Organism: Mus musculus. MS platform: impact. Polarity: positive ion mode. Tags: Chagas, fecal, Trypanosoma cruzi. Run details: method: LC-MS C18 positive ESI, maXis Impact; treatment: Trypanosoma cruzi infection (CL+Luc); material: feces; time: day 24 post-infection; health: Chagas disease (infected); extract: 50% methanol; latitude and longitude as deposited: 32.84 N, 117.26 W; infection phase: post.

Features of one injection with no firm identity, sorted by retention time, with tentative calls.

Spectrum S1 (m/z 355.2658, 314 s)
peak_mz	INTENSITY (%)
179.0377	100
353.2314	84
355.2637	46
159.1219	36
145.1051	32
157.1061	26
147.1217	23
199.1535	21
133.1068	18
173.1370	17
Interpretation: Ion C24H35O2+, likely [M+H-2H2O]+ of C24H38O4; structure open. Some main peaks are unassigned, so the spectrum may be mixed.

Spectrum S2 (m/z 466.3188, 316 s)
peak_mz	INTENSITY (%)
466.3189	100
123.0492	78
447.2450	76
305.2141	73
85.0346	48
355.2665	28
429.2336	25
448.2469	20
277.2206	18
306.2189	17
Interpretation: Ion C26H44NO6+, likely [M+H]+ of C26H43NO6; structure open.

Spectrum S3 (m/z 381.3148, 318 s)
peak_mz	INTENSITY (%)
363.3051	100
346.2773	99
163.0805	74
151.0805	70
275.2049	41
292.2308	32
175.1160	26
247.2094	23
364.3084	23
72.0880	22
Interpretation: Mass differences fit H2O to 363.3051, H2O + NH3 to 346.2773. Tentative composition C22H41N2O3+. This scan alone may not settle the call. Some main peaks are unassigned, so the spectrum may be mixed.

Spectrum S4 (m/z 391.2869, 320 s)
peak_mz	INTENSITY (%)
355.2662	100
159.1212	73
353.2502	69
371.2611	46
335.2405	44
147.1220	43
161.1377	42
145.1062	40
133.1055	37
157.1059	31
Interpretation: Mass differences fit 2 H2O to 355.2662. The ion is C24H39O4+. This scan alone may not settle the call. Some main peaks are unassigned, so the spectrum may be mixed.

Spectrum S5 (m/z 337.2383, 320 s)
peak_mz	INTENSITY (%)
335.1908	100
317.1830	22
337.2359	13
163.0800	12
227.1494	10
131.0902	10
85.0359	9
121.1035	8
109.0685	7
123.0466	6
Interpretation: Tentative composition C20H33O4+. This spectrum alone may not be enough to confirm it. Some main peaks are unassigned, so the spectrum may be mixed.

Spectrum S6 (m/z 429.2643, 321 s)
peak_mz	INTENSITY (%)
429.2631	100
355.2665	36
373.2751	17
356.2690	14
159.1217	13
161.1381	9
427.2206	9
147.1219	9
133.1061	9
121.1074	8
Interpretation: Mass differences fit C2H2O3 to 355.2665. Tentative composition C24H38NaO5+.

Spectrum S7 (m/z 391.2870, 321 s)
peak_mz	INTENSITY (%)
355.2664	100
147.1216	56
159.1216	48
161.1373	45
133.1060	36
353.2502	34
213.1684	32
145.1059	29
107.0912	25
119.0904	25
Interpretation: Mass differences fit 2 H2O to 355.2664. The ion is C24H39O4+. This scan alone may not settle the call. Some main peaks are unassigned, so the spectrum may be mixed.

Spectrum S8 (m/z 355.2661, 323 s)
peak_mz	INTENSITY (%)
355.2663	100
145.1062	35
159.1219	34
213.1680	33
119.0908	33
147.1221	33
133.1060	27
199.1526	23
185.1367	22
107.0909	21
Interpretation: The ion is C24H35O2+. Some main peaks are unassigned, so the spectrum may be mixed.

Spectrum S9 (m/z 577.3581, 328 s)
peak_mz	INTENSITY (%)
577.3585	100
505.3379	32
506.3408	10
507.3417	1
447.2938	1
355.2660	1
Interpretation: Ion C27H54NaO11+, likely [M+Na]+ of C27H54O11; structure open. Class: Organooxygen compounds. Another ion of the same compound would help confirm this.

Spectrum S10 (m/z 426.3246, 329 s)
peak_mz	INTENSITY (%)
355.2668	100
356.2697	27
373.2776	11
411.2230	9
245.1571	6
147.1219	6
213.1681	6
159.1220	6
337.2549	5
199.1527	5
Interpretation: Likely cholic acid, CC(CCC(=O)O)C1CCC2C3C(O)CC4CC(O)CCC4(C)C3CC(O)C12C or a close isomer (C24H40O5, [M+NH4]+). Class: Steroids and steroid derivatives. This scan alone may not settle the call.
Candidates for C24H40O5 [M+NH4]+, with the chance of each: cholic acid, CC(CCC(=O)O)C1CCC2C3C(O)CC4CC(O)CCC4(C)C3CC(O)C12C (0.10); 1,3,12-Trihydroxycholan-24-oic acid, CC(CCC(=O)O)C1CCC2C3CCC4CC(O)CC(O)C4(C)C3CC(O)C12C (0.05); CC(CCC(=O)O)C1CC(O)C2C3CCC4CC(O)CCC4(C)C3C(O)CC12C (0.03); other (0.82)

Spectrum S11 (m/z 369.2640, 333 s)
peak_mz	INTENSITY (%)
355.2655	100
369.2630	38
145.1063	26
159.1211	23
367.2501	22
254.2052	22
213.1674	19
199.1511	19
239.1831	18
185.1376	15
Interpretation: The ion is C21H37O5+. Another ion of the same compound would help confirm this. Some main peaks are unassigned, so the spectrum may be mixed.

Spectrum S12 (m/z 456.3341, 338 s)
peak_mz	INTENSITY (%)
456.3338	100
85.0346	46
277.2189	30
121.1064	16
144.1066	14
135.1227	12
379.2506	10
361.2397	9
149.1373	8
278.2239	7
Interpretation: Tentative composition C25H46NO6+.

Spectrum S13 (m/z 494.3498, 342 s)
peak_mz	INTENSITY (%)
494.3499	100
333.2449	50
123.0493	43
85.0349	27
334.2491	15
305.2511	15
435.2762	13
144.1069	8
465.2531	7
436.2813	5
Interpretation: Mass differences fit C3H9N to 435.2762. Tentative composition C28H48NO6+.

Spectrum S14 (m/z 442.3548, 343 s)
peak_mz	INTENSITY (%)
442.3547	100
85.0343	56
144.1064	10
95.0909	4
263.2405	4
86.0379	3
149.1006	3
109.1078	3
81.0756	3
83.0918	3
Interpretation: Tentative composition C25H48NO5+. This scan alone may not settle the call.

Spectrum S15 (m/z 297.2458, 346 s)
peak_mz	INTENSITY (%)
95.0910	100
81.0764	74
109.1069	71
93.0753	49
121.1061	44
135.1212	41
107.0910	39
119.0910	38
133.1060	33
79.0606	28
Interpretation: Tentative composition C18H33O3+. Some main peaks are unassigned, so the spectrum may be mixed.

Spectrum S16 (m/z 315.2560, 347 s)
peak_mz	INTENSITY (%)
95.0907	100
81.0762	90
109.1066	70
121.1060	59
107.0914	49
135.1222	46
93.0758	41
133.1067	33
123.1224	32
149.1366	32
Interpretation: Ion C18H35O4+, likely [M+H]+ of C18H34O4; structure open. Some main peaks are unassigned, so the spectrum may be mixed.

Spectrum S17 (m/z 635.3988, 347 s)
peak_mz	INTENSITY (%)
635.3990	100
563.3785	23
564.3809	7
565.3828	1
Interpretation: Ion C30H60NaO12+, likely [M+Na]+ of C30H60O12; structure open. Another ion of the same compound would help confirm this.

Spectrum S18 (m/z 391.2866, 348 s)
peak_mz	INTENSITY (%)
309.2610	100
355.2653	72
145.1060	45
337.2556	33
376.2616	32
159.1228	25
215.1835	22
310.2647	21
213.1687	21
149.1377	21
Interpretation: Mass differences fit 2 H2O to 355.2653, 3 H2O to 337.2556. The ion is C24H39O4+. This scan alone may not settle the call.

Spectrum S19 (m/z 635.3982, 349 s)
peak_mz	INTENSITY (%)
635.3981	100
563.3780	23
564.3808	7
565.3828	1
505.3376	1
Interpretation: Ion C30H60NaO12+, likely [M+Na]+ of C30H60O12; structure open. Another ion of the same compound would help confirm this.

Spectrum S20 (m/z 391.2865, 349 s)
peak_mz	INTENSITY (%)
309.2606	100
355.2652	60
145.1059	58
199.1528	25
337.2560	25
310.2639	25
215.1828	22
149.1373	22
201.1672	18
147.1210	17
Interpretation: Mass differences fit 2 H2O to 355.2652, 3 H2O to 337.2560. The ion is C24H39O4+. This scan alone may not settle the call.

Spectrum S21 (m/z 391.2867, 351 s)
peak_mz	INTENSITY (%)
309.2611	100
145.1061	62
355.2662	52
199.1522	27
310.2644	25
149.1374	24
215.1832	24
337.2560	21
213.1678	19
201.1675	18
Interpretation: Mass differences fit 2 H2O to 355.2662, 3 H2O to 337.2560. The ion is C24H39O4+. This scan alone may not settle the call. Some main peaks are unassigned, so the spectrum may be mixed.

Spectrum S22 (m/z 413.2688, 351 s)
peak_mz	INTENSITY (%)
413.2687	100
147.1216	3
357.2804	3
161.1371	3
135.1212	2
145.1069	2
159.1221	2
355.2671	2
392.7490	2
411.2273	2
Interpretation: The ion is C24H38NaO4+.

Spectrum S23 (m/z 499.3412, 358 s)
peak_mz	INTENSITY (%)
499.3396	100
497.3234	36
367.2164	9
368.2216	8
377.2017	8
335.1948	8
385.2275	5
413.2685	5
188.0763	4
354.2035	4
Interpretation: Tentative composition C29H48NaO5+. This scan alone may not settle the call.

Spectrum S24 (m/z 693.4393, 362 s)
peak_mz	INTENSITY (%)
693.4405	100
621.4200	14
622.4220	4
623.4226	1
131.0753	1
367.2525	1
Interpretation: Tentative composition C33H66NaO13+. Another ion of the same compound would help confirm this.

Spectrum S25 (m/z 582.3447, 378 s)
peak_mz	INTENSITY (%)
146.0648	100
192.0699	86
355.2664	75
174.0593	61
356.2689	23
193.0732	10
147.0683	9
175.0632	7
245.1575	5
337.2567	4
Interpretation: The ion is C34H48NO7+. This scan alone may not settle the call.

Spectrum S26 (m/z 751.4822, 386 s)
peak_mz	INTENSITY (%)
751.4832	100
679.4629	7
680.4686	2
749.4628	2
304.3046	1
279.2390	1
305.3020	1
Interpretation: Tentative composition C36H72NaO14+. Another ion of the same compound would help confirm this.

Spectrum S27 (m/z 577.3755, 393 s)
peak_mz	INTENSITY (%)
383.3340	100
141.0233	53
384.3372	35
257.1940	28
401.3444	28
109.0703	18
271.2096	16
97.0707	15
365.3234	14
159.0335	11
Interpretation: Mass differences fit C6H8O6 to 401.3444. Ion C33H53O8+, likely [M+H]+ of C33H52O8; structure open. Class: Steroids and steroid derivatives.

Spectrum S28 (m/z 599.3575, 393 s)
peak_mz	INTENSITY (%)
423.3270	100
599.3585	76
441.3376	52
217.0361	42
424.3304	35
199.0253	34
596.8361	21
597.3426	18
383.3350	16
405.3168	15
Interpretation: Mass differences fit C6H8O6 to 423.3270. Ion C33H52NaO8+, likely [M+Na]+ of C33H52O8; structure open. Class: Steroids and steroid derivatives. Another ion of the same compound would help confirm this.

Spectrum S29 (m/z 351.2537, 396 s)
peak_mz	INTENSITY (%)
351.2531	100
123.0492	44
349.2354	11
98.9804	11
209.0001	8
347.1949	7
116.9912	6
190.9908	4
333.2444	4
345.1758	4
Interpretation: Tentative composition C19H36NaO4+. Another ion of the same compound would help confirm this.

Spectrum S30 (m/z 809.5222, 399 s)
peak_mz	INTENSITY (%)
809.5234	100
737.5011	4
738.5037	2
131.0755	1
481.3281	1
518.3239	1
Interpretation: Tentative composition C39H78NaO15+. Another ion of the same compound would help confirm this.

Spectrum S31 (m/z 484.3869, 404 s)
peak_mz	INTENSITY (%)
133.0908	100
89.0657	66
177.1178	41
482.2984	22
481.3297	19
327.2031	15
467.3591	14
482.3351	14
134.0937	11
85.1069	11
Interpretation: Mass differences fit NH3 to 467.3591. Tentative composition C24H54NO8+.

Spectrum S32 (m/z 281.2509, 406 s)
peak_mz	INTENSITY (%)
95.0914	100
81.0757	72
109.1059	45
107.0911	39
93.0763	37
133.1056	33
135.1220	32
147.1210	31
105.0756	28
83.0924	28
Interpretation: Tentative composition C18H33O2+. This scan alone may not settle the call. Some main peaks are unassigned, so the spectrum may be mixed.

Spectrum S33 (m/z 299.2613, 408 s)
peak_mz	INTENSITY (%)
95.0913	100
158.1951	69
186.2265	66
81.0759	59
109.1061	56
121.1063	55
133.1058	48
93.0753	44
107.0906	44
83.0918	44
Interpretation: Tentative composition C18H35O3+. This scan alone may not settle the call.

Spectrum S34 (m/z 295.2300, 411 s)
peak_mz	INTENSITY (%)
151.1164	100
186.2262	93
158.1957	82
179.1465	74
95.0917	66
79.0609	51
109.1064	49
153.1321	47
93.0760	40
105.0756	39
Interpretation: Tentative composition C18H31O3+. This scan alone may not settle the call. Some main peaks are unassigned, so the spectrum may be mixed.
